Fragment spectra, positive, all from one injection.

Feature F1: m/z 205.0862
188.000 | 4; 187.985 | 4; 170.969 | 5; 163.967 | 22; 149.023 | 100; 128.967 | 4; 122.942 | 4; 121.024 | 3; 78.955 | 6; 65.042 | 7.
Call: [M+H-H2O]+ of C12H14O4; probably Monobutyl phthalate, CCCCOC(=O)c1ccccc1C(=O)O or a near isomer. Likely class: Benzene and substituted derivatives. RT 7.9 min.
Candidates for C12H14O4 [M+H-H2O]+, with the chance of each: Monobutyl phthalate, CCCCOC(=O)c1ccccc1C(=O)O 0.39 | none of these 0.61
Assigned peaks: m/z 149.023 C8H5O3+ (loss of C4H8)

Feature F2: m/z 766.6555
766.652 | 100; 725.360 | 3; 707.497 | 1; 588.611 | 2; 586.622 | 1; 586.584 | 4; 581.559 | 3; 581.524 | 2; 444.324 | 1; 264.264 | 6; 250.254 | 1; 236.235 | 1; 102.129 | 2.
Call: Tentative composition C46H88NO7+. RT 7.9 min.

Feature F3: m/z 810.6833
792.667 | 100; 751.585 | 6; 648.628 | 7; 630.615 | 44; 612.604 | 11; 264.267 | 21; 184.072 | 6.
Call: Tentatively the lipid HexCer 42:2;O2 (C48H91NO8, [M+H]+). RT 7.9 min.
Assigned peaks: m/z 264.267 C18H34N+ | m/z 630.615 C42H80NO2+ | m/z 648.628 C42H82NO3+ | m/z 792.667 C48H90NO7+ (loss of H2O)

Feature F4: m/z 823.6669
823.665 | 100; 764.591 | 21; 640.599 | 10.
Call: [M+Na]+ of SM 41:1;O2, C46H93N2O6P. RT 7.9 min.
Assigned peaks: m/z 764.591 C43H84NNaO6P+ (loss of C3H9N) | m/z 823.665 C46H93N2NaO6P+ precursor

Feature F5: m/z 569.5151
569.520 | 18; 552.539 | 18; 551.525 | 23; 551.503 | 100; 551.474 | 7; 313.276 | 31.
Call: Reads as inorganic or metal-containing ion. RT 8.0 min.

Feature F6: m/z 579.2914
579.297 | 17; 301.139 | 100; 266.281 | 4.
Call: Tentative composition C32H44NaO8+. RT 8.1 min.
Assigned peaks: m/z 301.139 C16H22NaO4+ | m/z 579.297 C32H44NaO8+ precursor

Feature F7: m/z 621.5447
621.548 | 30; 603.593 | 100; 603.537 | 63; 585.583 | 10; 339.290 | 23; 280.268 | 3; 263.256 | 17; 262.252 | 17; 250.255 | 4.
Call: Tentative composition C39H73O5+. RT 8.1 min.

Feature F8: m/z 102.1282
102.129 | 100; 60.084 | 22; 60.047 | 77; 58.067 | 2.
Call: Tentative composition C6H16N+. RT 8.1 min.

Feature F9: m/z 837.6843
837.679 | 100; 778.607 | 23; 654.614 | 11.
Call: [M+Na]+ of SM 42:1;O2, C47H95N2O6P. RT 8.2 min.
Assigned peaks: m/z 778.607 C44H86NNaO6P+ (loss of C3H9N) | m/z 837.679 C47H95N2NaO6P+ precursor

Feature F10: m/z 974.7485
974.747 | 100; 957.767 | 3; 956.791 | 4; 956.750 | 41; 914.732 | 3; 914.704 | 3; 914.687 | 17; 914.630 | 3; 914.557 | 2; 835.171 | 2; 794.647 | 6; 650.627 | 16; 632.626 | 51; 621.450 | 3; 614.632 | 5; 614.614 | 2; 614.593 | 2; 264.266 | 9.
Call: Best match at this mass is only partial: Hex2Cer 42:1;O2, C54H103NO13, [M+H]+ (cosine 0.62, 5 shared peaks). No confident formula. RT 8.2 min.

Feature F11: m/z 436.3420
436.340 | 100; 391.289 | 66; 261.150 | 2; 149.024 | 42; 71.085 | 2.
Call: Tentative composition C26H46NO4+. The call may need more than this one scan. RT 8.3 min.

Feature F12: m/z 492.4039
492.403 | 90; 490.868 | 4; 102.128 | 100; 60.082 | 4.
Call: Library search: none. Tentative formulas, best first: C30H54NO4+, score 0.64. The first would be C30H53NO4 as [M+H]+. Low-mass fragments fit 102.128 C6H16N+. RT 8.4 min.

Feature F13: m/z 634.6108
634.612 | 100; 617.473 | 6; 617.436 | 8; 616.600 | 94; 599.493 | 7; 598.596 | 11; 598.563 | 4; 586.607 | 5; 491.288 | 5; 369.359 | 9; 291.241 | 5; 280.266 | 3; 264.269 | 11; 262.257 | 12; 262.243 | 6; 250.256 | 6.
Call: C41H80NO3+; most likely C41H79NO3 as [M+H]+. No structure assigned. This scan alone may not settle the call. RT 8.4 min.
Assigned peaks: m/z 264.269 C18H34N+ | m/z 616.600 C41H78NO2+ (loss of H2O) | m/z 634.612 C41H80NO3+ precursor

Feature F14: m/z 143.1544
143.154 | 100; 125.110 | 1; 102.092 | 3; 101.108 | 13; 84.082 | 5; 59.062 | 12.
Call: C8H19N2+; most likely C8H18N2 as [M+H]+. No structure assigned. RT 8.4 min.

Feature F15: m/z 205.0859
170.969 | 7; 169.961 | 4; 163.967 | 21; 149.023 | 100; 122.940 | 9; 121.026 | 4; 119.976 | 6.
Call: [M+H-H2O]+ of C12H14O4; probably Monobutyl phthalate, CCCCOC(=O)c1ccccc1C(=O)O or a near isomer. Likely class: Benzene and substituted derivatives. RT 8.5 min.
Candidates for C12H14O4 [M+H-H2O]+, with the chance of each: Monobutyl phthalate, CCCCOC(=O)c1ccccc1C(=O)O 0.40 | none of these 0.60
Assigned peaks: m/z 149.023 C8H5O3+ (loss of C4H8)

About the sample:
This injection: run type: pooled QC; method: positive mode QTOF lipidomics
Dataset: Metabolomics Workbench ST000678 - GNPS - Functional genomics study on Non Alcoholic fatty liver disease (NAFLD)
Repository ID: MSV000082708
